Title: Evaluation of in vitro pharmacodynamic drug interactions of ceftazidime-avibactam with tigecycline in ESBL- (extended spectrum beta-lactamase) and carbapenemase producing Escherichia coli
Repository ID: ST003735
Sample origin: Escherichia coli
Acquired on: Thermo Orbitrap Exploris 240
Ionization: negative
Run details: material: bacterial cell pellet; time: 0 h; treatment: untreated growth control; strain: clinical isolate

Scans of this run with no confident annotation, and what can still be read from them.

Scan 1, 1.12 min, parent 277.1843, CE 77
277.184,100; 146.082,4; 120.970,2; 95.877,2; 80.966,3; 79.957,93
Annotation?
Best ion formula, uncertain: C14H29O3S-. This scan alone may not settle the call. Confidence 0.86.
Possible structures for C14H30O3S [M-H]- (probability): tetradecane-1-sulfonic acid, CCCCCCCCCCCCCCS(=O)(=O)O: 0.30 | 2-methyltridecane-1-sulfonic acid, CCCCCCCCCCCC(C)CS(=O)(=O)O: 0.06 | tetradecane-4-sulfonic acid, CCCCCCCCCCC(CCC)S(=O)(=O)O: 0.03 | 2-ethyldodecane-1-sulfonic acid, CCCCCCCCCCC(CC)CS(=O)(=O)O: 0.03 | tetradecane-2-sulfonic acid, CCCCCCCCCCCCC(C)S(=O)(=O)O: 0.03 | other: 0.55

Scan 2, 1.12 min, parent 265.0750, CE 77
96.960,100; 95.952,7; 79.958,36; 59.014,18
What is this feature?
Best ion formula, uncertain: C10H17O6S-. Confidence 0.72.
Fragment ions: 96.960 HO4S- loss of C10H16O2 | 59.014 C2H3O2-

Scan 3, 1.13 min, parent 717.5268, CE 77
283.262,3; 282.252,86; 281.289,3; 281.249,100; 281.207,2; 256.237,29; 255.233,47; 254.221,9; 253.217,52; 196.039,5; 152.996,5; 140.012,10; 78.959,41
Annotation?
Likely the lipid PE 34:1 (C39H76NO8P, [M-H]-). The selected precursor is its M+1 isotope peak. Confidence 0.79.

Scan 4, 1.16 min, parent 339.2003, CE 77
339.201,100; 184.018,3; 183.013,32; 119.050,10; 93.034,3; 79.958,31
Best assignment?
Likely calcium adduct ion: CaC13H35N2O3S-. Confidence 0.50.

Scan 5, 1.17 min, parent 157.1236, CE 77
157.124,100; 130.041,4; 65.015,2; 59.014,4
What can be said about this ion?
Likely formula C9H18O2 ([M-H]-, ion C9H17O2-).

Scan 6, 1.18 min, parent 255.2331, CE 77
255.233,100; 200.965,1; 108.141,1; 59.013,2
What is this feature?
The ion is C16H31O2-. May be an in-source fragment.

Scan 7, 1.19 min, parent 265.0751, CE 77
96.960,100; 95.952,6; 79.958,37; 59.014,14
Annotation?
Best ion formula, uncertain: C10H17O6S-. Confidence 0.72.
Fragment ions: 96.960 HO4S- loss of C10H16O2 | 59.014 C2H3O2-

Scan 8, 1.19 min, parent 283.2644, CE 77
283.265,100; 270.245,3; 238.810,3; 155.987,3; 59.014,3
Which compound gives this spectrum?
Likely formula C18H36O2 ([M-H]-, ion C18H35O2-).

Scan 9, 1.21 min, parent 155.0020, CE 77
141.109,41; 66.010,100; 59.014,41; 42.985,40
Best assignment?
Best ion formula, uncertain: C3H7O5S-.

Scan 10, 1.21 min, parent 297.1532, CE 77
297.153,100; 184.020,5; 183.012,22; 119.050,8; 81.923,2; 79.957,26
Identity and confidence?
Tentatively 4-decan-3-ylbenzenesulfonic acid, CCCCCCCC(CC)c1ccc(S(=O)(=O)O)cc1 or a related isomer (C16H26O3S, [M-H]-). Likely class: Benzene and substituted derivatives. Confidence 0.51.
Fragment ions: 297.153 C16H25O3S- precursor | 184.020 C8H8O3S-• | 183.012 C8H7O3S- loss of C8H18 | 119.050 C8H7O- loss of C8H18O2S
Possible structures for C16H26O3S [M-H]- (probability): 4-decan-3-ylbenzenesulfonic acid, CCCCCCCC(CC)c1ccc(S(=O)(=O)O)cc1: 0.26 | 4-decan-5-ylbenzenesulfonic acid, CCCCCC(CCCC)c1ccc(S(=O)(=O)O)cc1: 0.13 | C10-LAS, CCCCCCC(CCC)c1ccc(S(=O)(=O)O)cc1: 0.10 | 4-decan-2-ylbenzenesulfonic acid, CCCCCCCCC(C)c1ccc(S(=O)(=O)O)cc1: 0.09 | other: 0.42

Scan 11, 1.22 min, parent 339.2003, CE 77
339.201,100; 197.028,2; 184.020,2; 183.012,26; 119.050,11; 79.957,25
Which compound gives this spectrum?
Likely calcium adduct ion: CaC13H35N2O3S-. Confidence 0.50.

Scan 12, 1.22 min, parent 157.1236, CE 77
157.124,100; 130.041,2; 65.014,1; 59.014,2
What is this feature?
Likely formula C9H18O2 ([M-H]-, ion C9H17O2-).

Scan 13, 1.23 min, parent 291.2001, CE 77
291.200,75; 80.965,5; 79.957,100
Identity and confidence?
Best ion formula, uncertain: C15H31O3S-. Confidence 0.52.
Fragment ions: 291.200 C15H31O3S- precursor | 80.965 HO3S-
Possible structures for C15H32O3S [M-H]- (probability): pentadecane-1-sulfonic acid, CCCCCCCCCCCCCCCS(=O)(=O)O: 0.30 | other: 0.70

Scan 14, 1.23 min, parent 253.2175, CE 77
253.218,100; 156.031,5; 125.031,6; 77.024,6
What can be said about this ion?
The ion is C16H29O2-. May be an in-source fragment.

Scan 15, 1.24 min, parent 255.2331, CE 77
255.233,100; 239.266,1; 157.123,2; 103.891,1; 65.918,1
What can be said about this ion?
The ion is C16H31O2-. May be an in-source fragment.

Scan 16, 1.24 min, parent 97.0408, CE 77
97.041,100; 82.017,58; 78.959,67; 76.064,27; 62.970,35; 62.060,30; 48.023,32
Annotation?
The ion is C4H5N2O-. This scan alone may not settle the call. Some main peaks are unassigned, so the spectrum may be mixed.
